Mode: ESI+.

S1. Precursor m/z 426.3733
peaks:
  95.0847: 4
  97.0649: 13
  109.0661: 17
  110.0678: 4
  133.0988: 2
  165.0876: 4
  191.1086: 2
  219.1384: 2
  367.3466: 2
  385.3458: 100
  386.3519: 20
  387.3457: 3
Candidate ion formulas, none certain: C29H48NO+ (score 0.82, explains 46%). If right, neutral C29H47NO, [M+H]+. Under C29H48NO+: assigned ions: 385.3458 C27H45O+, 97.0649 C6H9O+. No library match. Eluted at 522 s.

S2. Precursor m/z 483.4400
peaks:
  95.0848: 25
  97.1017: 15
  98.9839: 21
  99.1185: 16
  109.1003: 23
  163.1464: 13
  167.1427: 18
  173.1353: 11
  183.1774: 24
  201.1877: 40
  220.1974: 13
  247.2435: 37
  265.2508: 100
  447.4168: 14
Tentatively FAHFA 30:0, CCCCCCCCCCCC(=O)OC(CCCCCCCCC)CCCCCCCC(=O)O or a related isomer (C30H58O4, [M+H]+). Eluted at 525 s.

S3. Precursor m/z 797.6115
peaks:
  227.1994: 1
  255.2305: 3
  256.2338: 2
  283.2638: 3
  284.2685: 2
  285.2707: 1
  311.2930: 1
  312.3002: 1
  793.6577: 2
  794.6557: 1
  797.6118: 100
Best ion formula, uncertain: C44H86NaO10+. This ion alone may not settle the call. Eluted at 540 s.

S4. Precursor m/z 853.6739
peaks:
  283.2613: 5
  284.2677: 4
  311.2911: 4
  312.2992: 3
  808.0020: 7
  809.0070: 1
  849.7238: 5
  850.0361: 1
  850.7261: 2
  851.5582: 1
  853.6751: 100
Ion formula C48H94NaO10+; adduct and structure open. This ion alone may not settle the call. Eluted at 708 s.

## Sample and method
Organism or sample type: Homo sapiens
Instrument: maXis
Material: feces (swab extract)
Extract: 90% ethanol
Title: AMG 500 09202016
Tags: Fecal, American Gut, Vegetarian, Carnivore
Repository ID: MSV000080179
